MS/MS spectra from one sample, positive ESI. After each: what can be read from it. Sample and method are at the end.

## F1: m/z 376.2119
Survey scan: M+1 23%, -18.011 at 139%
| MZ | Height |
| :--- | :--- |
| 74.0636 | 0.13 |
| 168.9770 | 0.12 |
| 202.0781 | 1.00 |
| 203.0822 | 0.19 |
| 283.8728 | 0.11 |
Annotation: Tentative composition C21H30NO5+. Retention time: 356 s. Energy setting: 23.
Annotated peaks: 202.0781 = C16H10+•

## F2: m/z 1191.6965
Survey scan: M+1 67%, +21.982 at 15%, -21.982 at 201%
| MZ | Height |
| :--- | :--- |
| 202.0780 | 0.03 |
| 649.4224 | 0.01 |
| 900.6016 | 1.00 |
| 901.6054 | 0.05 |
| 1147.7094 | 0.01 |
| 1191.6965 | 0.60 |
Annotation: Tentatively GM3 t18:0/16:1, CCCCCCCCCC=CCCCCC(=O)NC(COC1OC(CO)C(OC2OC(CO)C(O)C(OC3(C(=O)O)CC(O)C(NC(C)=O)C(C(O)C(O)CO)O3)C2O)C(O)C1O)C(O)C(O)CCCCCCCCCCCCCC or a related isomer (C57H104N2O22, [M+Na]+). This scan alone may not settle the call. Retention time: 355 s. Energy setting: 23.

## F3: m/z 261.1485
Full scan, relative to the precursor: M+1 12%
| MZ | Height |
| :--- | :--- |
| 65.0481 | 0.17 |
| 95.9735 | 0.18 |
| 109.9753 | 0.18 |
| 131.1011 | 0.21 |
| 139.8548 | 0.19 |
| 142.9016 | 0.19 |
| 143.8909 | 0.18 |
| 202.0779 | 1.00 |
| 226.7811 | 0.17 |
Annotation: Composition C16H21O3+; not identified further. This ion alone may not settle the call. Much of the strong signal is not assigned to this ion. Retention time: 355 s. Energy setting: 23.

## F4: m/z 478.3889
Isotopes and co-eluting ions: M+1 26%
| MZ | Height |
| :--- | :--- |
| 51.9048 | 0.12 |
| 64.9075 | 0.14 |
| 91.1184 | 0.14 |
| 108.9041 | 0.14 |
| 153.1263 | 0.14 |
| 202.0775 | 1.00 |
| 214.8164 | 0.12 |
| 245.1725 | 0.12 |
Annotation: Composition C29H52NO4+; not identified further. This scan alone may not settle the call. Retention time: 356 s. Energy setting: 23.

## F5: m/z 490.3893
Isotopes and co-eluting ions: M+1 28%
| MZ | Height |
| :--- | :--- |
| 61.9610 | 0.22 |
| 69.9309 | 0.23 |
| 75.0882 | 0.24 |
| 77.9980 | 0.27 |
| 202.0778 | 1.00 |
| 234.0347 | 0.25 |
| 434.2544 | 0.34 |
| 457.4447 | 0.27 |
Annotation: Tentative composition C30H52NO4+. Retention time: 355 s. Energy setting: 23.

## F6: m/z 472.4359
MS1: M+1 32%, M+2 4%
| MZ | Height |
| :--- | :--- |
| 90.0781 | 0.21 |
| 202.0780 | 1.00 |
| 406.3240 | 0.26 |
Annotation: Tentative composition C28H58NO4+. This scan alone may not settle the call. Retention time: 356 s. Energy setting: 23.

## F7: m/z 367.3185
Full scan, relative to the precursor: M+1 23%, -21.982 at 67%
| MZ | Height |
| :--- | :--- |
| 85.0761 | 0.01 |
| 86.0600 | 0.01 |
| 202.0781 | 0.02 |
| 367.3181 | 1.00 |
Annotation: Tentative composition C21H44NaO3+. This ion alone may not settle the call. Retention time: 357 s. Energy setting: 23.

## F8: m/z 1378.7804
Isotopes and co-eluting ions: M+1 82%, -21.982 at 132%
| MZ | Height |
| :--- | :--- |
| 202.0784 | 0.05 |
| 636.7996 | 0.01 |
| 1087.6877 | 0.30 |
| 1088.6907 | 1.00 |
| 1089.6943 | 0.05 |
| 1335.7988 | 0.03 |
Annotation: Ion C65H117N3NaO26+, likely [M+Na]+ of C65H117N3O26; structure open. This scan alone may not settle the call. Retention time: 357 s. Energy setting: 23.
Candidates for C65H117N3O26 [M+Na]+, with the chance of each: GM2 d18:1/16:0, CCCCCCCCCCCCCC=CC(O)C(COC1OC(CO)C(OC2OC(CO)C(OC3OC(CO)C(O)C(O)C3NC(C)=O)C(OC3(C(=O)O)CC(O)C(NC(C)=O)C(C(O)C(O)CO)O3)C2O)C(O)C1O)NC(=O)CCCCCCCCCCCCCCC 33%; GM2 d20:0/14:1, CCCCC=CCCCCCCCC(=O)NC(COC1OC(CO)C(OC2OC(CO)C(OC3OC(CO)C(O)C(O)C3NC(C)=O)C(OC3(C(=O)O)CC(O)C(NC(C)=O)C(C(O)C(O)CO)O3)C2O)C(O)C1O)C(O)CCCCCCCCCCCCCCCCC 11%; CCCCCCCCCCCCCC=CC(O)C(COC1OC(CO)C(OC2OC(CO)C(OC3OC(COC4(C(=O)O)CC(O)C(NC(C)=O)C(C(O)C(O)CO)O4)C(O)C(O)C3NC(C)=O)C(O)C2O)C(O)C1O)NC(=O)CCCCCCCCCCCCCCC 4%; something else 52%

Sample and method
Source: Homo sapiens
Acquired on: Thermo Orbitrap Exploris 240
Treatment: HCMV infection (TB40/E-GFP)
Time: 24 hours post infection
Strain: HFF-hTERT fibroblasts
Material: cultured fibroblast cells
Project: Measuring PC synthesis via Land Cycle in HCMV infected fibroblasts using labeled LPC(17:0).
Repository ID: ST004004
